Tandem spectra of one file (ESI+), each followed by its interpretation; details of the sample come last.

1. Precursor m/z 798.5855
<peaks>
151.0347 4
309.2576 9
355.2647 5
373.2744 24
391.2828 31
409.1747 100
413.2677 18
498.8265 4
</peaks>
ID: Ion formula probably C48H80NO8+. This ion alone may not settle the call. Confidence 0.55. Retention time: 327 s.
Peaks: 309.2576 = C23H33+; 355.2647 = C24H35O2+; 373.2744 = C24H37O3+; 391.2828 = C24H39O4+; 409.1747 = C20H27NO8+•; 413.2677 = C26H37O4+

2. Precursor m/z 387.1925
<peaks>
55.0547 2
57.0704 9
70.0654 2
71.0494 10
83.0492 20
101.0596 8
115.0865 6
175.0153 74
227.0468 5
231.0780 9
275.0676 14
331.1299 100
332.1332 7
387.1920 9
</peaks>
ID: Ion formula probably C21H27N2O5+. Confidence 0.75. Retention time: 328 s.
Peaks: 57.0704 = C4H9+; 71.0494 = C4H7O+; 83.0492 = C5H7O+; 101.0596 = C5H9O2+; 115.0865 = C5H11N2O+; 331.1299 = C17H19N2O5+ loss of C4H8; 387.1920 = C21H27N2O5+ (precursor)

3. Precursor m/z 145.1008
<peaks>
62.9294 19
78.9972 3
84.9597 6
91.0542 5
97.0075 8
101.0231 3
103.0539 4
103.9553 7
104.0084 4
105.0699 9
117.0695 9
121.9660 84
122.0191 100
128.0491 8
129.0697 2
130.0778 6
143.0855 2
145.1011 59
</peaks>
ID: Ion formula probably C11H13+. May be an in-source fragment. Some main peaks are unassigned, so the spectrum may be mixed. Retention time: 328 s.

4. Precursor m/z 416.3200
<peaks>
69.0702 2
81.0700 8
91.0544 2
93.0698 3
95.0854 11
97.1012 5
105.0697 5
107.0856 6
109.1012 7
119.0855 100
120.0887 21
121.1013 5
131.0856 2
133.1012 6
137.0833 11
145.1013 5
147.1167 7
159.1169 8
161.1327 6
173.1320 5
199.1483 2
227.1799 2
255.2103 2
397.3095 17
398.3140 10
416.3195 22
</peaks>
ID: Low-mass fragments fit 161.1327 C12H17+, 159.1169 C12H15+, 147.1167 C11H15+, 145.1013 C11H13+, 133.1012 C10H13+, 119.0855 C9H11+, 109.1012 C8H13+, 107.0856 C8H11+, 95.0854 C7H11+, 81.0700 C6H9+. Tentative formulas, best first: C23H46NO3S+ (81% of fragment height). Retention time: 328 s.

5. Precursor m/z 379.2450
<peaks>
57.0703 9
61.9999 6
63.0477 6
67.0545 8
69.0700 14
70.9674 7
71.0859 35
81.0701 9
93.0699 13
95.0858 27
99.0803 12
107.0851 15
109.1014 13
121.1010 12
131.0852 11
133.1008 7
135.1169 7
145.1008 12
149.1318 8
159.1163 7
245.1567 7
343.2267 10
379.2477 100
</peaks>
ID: Low-mass fragments fit 159.1163 C12H15+, 149.1318 C11H17+, 145.1008 C11H13+, 135.1169 C10H15+, 133.1008 C10H13+, 131.0852 C10H11+, 121.1010 C9H13+, 109.1014 C8H13+, 107.0851 C8H11+, 99.0803 C6H11O+, 95.0858 C7H11+, 93.0699 C7H9+, 81.0701 C6H9+, 71.0859 C5H11+, 69.0700 C5H9+, 67.0545 C5H7+, 57.0703 C4H9+. Retention time: 329 s.

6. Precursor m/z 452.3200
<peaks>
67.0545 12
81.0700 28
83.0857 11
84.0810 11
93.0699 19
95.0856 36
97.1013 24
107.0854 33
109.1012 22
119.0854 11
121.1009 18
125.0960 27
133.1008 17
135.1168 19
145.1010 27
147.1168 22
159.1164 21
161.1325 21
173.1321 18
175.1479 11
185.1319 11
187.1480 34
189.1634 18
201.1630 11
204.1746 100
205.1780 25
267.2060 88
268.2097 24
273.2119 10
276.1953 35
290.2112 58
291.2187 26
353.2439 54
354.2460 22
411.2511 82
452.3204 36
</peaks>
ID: Ion formula probably C25H43N2O5+. What was isolated is the M+1 isotope of that ion. Confidence 0.67. Retention time: 330 s.

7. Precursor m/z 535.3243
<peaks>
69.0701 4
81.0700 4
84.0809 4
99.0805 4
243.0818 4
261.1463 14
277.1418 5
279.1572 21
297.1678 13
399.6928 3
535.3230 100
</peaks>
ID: Low-mass fragments fit 99.0805 C6H11O+, 84.0809 C5H10N+, 81.0700 C6H9+, 69.0701 C5H9+. Commonly read as 84.0809 (lysine or pipecolate immonium), though other structures fit. Retention time: 331 s.

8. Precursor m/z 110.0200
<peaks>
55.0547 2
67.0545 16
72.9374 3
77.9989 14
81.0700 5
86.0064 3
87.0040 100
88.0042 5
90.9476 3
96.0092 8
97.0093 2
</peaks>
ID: Unassigned. Retention time: 332 s.

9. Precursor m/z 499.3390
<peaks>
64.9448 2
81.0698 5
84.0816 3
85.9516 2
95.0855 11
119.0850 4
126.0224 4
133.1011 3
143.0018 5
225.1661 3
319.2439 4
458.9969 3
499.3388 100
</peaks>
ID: Low-mass fragments fit 133.1011 C10H13+, 119.0850 C9H11+, 95.0855 C7H11+, 81.0698 C6H9+. Retention time: 332 s.

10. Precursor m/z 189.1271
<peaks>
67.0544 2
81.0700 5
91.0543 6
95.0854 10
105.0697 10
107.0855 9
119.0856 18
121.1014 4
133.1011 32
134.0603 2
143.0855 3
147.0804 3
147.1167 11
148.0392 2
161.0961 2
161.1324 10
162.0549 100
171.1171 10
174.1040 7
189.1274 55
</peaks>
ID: Ion formula C13H17O+; adduct and structure open. Retention time: 333 s.

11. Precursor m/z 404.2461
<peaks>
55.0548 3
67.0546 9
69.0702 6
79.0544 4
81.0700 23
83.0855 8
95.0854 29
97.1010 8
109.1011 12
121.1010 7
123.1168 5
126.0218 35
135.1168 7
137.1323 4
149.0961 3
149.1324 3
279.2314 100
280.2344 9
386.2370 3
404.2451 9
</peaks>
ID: Tentatively the lipid FA 18:2;O amide of taurine (C20H37NO5S, [M+H]+). Confidence 0.68. Retention time: 333 s.
Peaks: 67.0546 = C5H7+; 69.0702 = C5H9+; 81.0700 = C6H9+; 83.0855 = C6H11+; 95.0854 = C7H11+; 97.1010 = C7H13+; 109.1011 = C8H13+; 121.1010 = C9H13+; 123.1168 = C9H15+; 126.0218 = C2H8NO3S+; 135.1168 = C10H15+; 279.2314 = C18H31O2+; 404.2451 = C20H38NO5S+ (precursor)

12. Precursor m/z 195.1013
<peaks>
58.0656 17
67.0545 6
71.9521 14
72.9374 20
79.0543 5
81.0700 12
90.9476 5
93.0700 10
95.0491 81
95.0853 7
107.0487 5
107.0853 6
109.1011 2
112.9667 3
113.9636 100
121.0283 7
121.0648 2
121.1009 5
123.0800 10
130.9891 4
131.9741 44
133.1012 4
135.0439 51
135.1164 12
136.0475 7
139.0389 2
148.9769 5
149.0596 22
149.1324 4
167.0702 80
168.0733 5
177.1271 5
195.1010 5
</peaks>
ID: C11H15O3+; most likely C11H14O3 as [M+H]+. No structure assigned. Confidence 0.78. Retention time: 333 s.
Peaks: 67.0545 = C5H7+; 79.0543 = C6H7+; 81.0700 = C6H9+; 93.0700 = C7H9+; 95.0491 = C6H7O+; 95.0853 = C7H11+; 107.0487 = C7H7O+ loss of C4H8O2; 107.0853 = C8H11+ loss of C3H4O3; 121.0283 = C7H5O2+ loss of C4H10O; 121.1009 = C9H13+ loss of C2H2O3; 123.0800 = C8H11O+ loss of C3H4O2; 133.1012 = C10H13+ loss of CH2O3; 135.0439 = C8H7O2+ loss of C3H8O; 149.0596 = C9H9O2+ loss of C2H6O; 167.0702 = C9H11O3+ loss of C2H4; 195.1010 = C11H15O3+ (precursor)
Ranked candidates for C11H14O3 [M+H]+: Ethyl 4-ethoxybenzoate, CCOC(=O)c1ccc(OCC)cc1 44%; none of these 56%

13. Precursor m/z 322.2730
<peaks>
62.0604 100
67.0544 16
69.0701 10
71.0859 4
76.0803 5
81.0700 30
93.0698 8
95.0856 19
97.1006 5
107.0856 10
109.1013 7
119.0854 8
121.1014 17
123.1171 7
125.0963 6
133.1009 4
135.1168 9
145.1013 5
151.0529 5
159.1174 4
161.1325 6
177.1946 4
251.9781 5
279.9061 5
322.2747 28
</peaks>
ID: Tentatively the lipid NAE 18:3 (C20H35NO2, [M+H]+). Confidence 0.94. Retention time: 334 s.
Peaks: 62.0604 = C2H8NO+; 67.0544 = C5H7+; 69.0701 = C5H9+; 71.0859 = C5H11+; 81.0700 = C6H9+; 93.0698 = C7H9+; 95.0856 = C7H11+; 97.1006 = C7H13+; 107.0856 = C8H11+; 109.1013 = C8H13+; 119.0854 = C9H11+; 121.1014 = C9H13+; 123.1171 = C9H15+; 125.0963 = C8H13O+; 133.1009 = C10H13+; 135.1168 = C10H15+; 145.1013 = C11H13+; 159.1174 = C12H15+; 161.1325 = C12H17+; 322.2747 = C20H36NO2+ (precursor)

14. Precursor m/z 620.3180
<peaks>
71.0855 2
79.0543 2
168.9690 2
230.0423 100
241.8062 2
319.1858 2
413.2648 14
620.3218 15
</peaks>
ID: Ion formula probably C29H51NO11P+. This ion alone may not settle the call. Confidence 0.67. Retention time: 335 s.
Peaks: 230.0423 = C5H13NO7P+; 413.2648 = C19H42O7P+; 620.3218 = C29H51NO11P+ (precursor)

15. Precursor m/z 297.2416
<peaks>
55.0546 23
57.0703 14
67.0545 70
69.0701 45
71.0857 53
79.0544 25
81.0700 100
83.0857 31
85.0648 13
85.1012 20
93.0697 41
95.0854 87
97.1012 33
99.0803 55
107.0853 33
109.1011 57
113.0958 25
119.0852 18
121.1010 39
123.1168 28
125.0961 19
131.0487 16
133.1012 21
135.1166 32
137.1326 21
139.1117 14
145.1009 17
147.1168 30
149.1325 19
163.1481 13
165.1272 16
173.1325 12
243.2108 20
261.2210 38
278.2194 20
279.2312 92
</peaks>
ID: Tentatively the lipid FA 18:1;O2 (C18H34O4, [M+H-H2O]+). Confidence 0.54. Retention time: 335 s.
Peaks: 55.0546 = C4H7+; 57.0703 = C4H9+; 67.0545 = C5H7+; 69.0701 = C5H9+; 71.0857 = C5H11+; 79.0544 = C6H7+; 81.0700 = C6H9+; 83.0857 = C6H11+; 85.0648 = C5H9O+; 85.1012 = C6H13+; 93.0697 = C7H9+; 95.0854 = C7H11+; 97.1012 = C7H13+; 99.0803 = C6H11O+; 107.0853 = C8H11+; 109.1011 = C8H13+; 113.0958 = C7H13O+; 119.0852 = C9H11+; 121.1010 = C9H13+; 123.1168 = C9H15+; 125.0961 = C8H13O+; 133.1012 = C10H13+; 135.1166 = C10H15+; 137.1326 = C10H17+; 139.1117 = C9H15O+; 145.1009 = C11H13+; 147.1168 = C11H15+; 149.1325 = C11H17+; 163.1481 = C12H19+; 165.1272 = C11H17O+; 243.2108 = C18H27+ loss of 3 H2O; 261.2210 = C18H29O+ loss of 2 H2O; 279.2312 = C18H31O2+ loss of H2O

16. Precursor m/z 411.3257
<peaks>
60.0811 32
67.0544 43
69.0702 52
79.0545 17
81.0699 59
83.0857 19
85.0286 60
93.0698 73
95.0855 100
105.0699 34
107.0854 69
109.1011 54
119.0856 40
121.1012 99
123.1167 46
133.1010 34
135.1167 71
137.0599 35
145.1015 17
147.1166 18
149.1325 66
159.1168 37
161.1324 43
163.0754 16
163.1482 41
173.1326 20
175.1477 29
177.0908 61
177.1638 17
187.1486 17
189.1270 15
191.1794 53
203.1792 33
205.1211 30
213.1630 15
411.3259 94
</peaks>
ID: Ion formula C28H43O2+; adduct and structure open. This scan alone may not settle the call. Confidence 0.97. Retention time: 337 s.
Peaks: 67.0544 = C5H7+; 69.0702 = C5H9+; 79.0545 = C6H7+; 81.0699 = C6H9+; 83.0857 = C6H11+; 85.0286 = C4H5O2+; 93.0698 = C7H9+; 95.0855 = C7H11+; 105.0699 = C8H9+; 107.0854 = C8H11+; 109.1011 = C8H13+; 119.0856 = C9H11+; 121.1012 = C9H13+; 123.1167 = C9H15+; 133.1010 = C10H13+; 135.1167 = C10H15+; 137.0599 = C8H9O2+; 145.1015 = C11H13+; 147.1166 = C11H15+; 149.1325 = C11H17+; 159.1168 = C12H15+; 161.1324 = C12H17+; 163.0754 = C10H11O2+; 163.1482 = C12H19+; 173.1326 = C13H17+; 175.1477 = C13H19+; 177.0908 = C11H13O2+; 177.1638 = C13H21+; 187.1486 = C14H19+; 189.1270 = C13H17O+; 191.1794 = C14H23+; 203.1792 = C15H23+; 213.1630 = C16H21+; 411.3259 = C28H43O2+ (precursor)

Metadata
Species: Mus musculus
Acquired on: Q Exactive
Sleep: sleep deprivation
Latitude and longitude as deposited: 42.06 N, 87.67 W
Material: stool
Treatment: BBS (control)
Extract: methanol-water (1:1)
Method: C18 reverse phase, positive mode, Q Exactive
Time: necropsy
Strain: C57BL/6N
Data set: ONR Primary - Stool
Repository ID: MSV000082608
